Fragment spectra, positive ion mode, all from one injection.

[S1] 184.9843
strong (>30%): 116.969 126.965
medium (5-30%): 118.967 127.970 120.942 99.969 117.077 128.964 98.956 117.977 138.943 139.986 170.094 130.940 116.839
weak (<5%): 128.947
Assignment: Reads as inorganic or metal-containing ion. (p = 0.80). It comes off at 11.6 min.

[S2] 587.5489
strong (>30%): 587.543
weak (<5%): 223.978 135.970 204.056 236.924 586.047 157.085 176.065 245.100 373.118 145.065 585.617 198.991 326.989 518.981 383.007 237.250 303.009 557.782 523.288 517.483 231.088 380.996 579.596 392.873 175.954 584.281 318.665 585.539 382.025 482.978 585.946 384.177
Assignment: Best ion formula, uncertain: C36H72N2NaO2+. This ion alone may not settle the call. It comes off at 11.4 min.

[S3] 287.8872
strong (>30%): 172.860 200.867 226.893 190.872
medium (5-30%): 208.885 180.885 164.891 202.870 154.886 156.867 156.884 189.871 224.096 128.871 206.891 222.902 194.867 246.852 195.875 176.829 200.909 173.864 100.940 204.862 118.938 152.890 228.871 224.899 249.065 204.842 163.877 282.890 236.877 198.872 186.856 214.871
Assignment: Best ion formula, uncertain: C4H5Cl2KNO5S+. A better scan would help confirm this. Much of the strong signal is not assigned to this ion. It comes off at 12.5 min.

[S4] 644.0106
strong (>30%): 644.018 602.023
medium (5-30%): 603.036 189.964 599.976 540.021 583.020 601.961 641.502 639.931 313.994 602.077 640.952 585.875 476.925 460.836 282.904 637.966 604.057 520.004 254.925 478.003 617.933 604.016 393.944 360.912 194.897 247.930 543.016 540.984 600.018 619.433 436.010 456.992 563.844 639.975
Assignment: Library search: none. Formula: undetermined. Mass differences fit C3H6 to 601.961, CO2 to 600.018. It comes off at 14.0 min.

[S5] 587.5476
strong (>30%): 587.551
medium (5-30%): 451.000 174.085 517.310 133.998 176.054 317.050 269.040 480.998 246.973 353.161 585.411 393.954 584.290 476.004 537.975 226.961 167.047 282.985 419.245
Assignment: The ion is C36H72N2NaO2+. This ion alone may not settle the call. It comes off at 11.4 min.

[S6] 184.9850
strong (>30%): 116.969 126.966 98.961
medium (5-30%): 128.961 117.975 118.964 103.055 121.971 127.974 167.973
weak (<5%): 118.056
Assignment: Reads as inorganic or metal-containing ion. (p = 0.80). It comes off at 11.5 min.

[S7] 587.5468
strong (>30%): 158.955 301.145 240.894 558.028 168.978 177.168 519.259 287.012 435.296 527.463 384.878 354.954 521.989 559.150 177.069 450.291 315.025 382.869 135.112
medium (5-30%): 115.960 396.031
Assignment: Best ion formula, uncertain: C36H72N2NaO2+. This ion alone may not settle the call. It comes off at 11.4 min.

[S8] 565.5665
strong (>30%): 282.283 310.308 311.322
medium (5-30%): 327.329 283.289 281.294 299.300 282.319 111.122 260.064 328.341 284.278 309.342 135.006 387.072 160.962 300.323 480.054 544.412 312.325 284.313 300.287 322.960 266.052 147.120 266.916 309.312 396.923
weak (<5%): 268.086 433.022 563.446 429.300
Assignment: Best ion formula, uncertain: C36H73N2O2+. Much of the strong signal is not assigned to this ion. It comes off at 11.5 min.

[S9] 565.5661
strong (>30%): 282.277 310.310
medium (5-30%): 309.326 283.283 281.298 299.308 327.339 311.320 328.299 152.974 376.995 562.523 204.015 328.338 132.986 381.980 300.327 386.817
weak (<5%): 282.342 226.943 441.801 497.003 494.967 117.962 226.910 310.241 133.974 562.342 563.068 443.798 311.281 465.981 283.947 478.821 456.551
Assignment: Best ion formula, uncertain: C36H73N2O2+. (p = 0.79). It comes off at 11.5 min.
Candidates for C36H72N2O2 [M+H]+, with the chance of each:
  N-[2-(hexadecanoylamino)ethyl]octadecanamide, CCCCCCCCCCCCCCCCCC(=O)NCCNC(=O)CCCCCCCCCCCCCCC (0.21)
  N-[4-(hexadecanoylamino)butyl]hexadecanamide, CCCCCCCCCCCCCCCC(=O)NCCCCNC(=O)CCCCCCCCCCCCCCC (0.08)
  other (0.71)
Annotated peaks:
  327.339 C20H43N2O+
  310.310 C20H40NO+
  309.326 C20H41N2+
  300.327 C19H42NO+
  299.308 C18H39N2O+
  282.277 C18H36NO+

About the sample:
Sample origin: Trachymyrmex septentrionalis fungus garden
Acquired on: maXis
Material: fungus garden
Extract: dichloromethane-methanol 2:1
Method: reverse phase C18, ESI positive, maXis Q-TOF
Latitude and longitude as deposited: 34.39 N, 79.00 W
Title: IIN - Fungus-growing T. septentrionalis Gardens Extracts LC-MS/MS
